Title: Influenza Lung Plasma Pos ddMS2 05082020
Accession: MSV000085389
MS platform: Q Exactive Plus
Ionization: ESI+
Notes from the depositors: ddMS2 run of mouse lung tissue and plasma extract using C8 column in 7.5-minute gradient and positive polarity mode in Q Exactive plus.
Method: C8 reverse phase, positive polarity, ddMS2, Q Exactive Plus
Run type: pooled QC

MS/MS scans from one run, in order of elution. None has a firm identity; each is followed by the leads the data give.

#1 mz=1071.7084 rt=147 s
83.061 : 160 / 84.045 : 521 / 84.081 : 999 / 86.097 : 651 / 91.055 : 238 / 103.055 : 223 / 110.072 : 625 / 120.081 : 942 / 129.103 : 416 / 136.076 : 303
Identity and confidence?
Small ions: 136.076 C8H10NO+, 129.103 C6H13N2O+, 120.081 C8H10N+, 110.072 C5H8N3+, 103.055 C8H7+, 91.055 C7H7+, 86.097 C5H12N+, 84.081 C5H10N+, 84.045 C4H6NO+, 83.061 C4H7N2+. Possible markers: 136.076 (tyrosine immonium), 120.081 (phenylalanine immonium), 110.072 (histidine immonium). No confident formula. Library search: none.

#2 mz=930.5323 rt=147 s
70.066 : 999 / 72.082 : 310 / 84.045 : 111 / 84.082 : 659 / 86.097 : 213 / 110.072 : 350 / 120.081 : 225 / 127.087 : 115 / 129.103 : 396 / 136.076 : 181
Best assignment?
Small ions: 136.076 C8H10NO+, 129.103 C6H13N2O+, 127.087 C6H11N2O+, 120.081 C8H10N+, 110.072 C5H8N3+, 86.097 C5H12N+, 84.082 C5H10N+, 84.045 C4H6NO+, 72.082 C4H10N+, 70.066 C4H8N+. Possible markers: 136.076 (tyrosine immonium), 120.081 (phenylalanine immonium), 110.072 (histidine immonium). No confident formula. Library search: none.

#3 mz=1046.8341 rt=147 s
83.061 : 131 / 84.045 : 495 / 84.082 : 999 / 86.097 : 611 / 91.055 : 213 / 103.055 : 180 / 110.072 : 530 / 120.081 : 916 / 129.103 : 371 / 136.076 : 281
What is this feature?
Small ions: 136.076 C8H10NO+, 129.103 C6H13N2O+, 120.081 C8H10N+, 110.072 C5H8N3+, 103.055 C8H7+, 91.055 C7H7+, 86.097 C5H12N+, 84.082 C5H10N+, 84.045 C4H6NO+, 83.061 C4H7N2+. Possible markers: 136.076 (tyrosine immonium), 120.081 (phenylalanine immonium), 110.072 (histidine immonium). No confident formula. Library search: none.

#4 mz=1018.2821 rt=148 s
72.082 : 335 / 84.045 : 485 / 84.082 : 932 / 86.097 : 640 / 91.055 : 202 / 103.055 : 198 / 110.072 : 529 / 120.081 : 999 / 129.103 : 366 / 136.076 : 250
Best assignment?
Small ions: 136.076 C8H10NO+, 129.103 C6H13N2O+, 120.081 C8H10N+, 110.072 C5H8N3+, 103.055 C8H7+, 91.055 C7H7+, 86.097 C5H12N+, 84.082 C5H10N+, 84.045 C4H6NO+, 72.082 C4H10N+. Possible markers: 136.076 (tyrosine immonium), 120.081 (phenylalanine immonium), 110.072 (histidine immonium). No confident formula. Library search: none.

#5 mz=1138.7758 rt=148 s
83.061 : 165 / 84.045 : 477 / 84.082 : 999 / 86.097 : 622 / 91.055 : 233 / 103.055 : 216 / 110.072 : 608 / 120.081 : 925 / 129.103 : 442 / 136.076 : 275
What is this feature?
Small ions: 136.076 C8H10NO+, 129.103 C6H13N2O+, 120.081 C8H10N+, 110.072 C5H8N3+, 103.055 C8H7+, 91.055 C7H7+, 86.097 C5H12N+, 84.082 C5H10N+, 84.045 C4H6NO+, 83.061 C4H7N2+. Possible markers: 136.076 (tyrosine immonium), 120.081 (phenylalanine immonium), 110.072 (histidine immonium). No confident formula. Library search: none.

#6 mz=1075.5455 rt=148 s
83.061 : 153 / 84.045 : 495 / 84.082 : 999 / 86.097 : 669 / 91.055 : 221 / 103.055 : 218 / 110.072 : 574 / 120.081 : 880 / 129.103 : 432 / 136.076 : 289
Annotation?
Small ions: 129.103 C6H13N2O+, 120.081 C8H10N+, 110.072 C5H8N3+, 103.055 C8H7+, 91.055 C7H7+, 86.097 C5H12N+, 84.082 C5H10N+, 84.045 C4H6NO+, 83.061 C4H7N2+. Possible markers: 120.081 (phenylalanine immonium), 110.072 (histidine immonium), 91.055 (benzyl or tropylium). No confident formula. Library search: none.

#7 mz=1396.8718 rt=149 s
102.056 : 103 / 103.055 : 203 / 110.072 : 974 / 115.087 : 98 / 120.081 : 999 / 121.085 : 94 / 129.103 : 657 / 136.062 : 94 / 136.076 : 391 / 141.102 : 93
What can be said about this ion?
Small ions: 136.076 C8H10NO+, 136.062 C5H6N5+, 129.103 C6H13N2O+, 120.081 C8H10N+, 115.087 C5H11N2O+, 110.072 C5H8N3+, 103.055 C8H7+, 102.056 C4H8NO2+. Possible markers: 136.076 (tyrosine immonium), 120.081 (phenylalanine immonium), 110.072 (histidine immonium). No confident formula. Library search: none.

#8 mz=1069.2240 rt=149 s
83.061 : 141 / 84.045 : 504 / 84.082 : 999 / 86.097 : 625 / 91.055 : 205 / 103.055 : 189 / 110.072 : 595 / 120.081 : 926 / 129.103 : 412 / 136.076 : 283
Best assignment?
Small ions: 136.076 C8H10NO+, 129.103 C6H13N2O+, 120.081 C8H10N+, 110.072 C5H8N3+, 103.055 C8H7+, 91.055 C7H7+, 86.097 C5H12N+, 84.082 C5H10N+, 84.045 C4H6NO+, 83.061 C4H7N2+. Possible markers: 136.076 (tyrosine immonium), 120.081 (phenylalanine immonium), 110.072 (histidine immonium). No confident formula. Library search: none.

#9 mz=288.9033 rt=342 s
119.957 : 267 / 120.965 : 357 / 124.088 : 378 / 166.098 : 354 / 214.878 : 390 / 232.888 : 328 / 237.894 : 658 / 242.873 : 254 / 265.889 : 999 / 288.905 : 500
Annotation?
Likely inorganic or metal-containing ion.
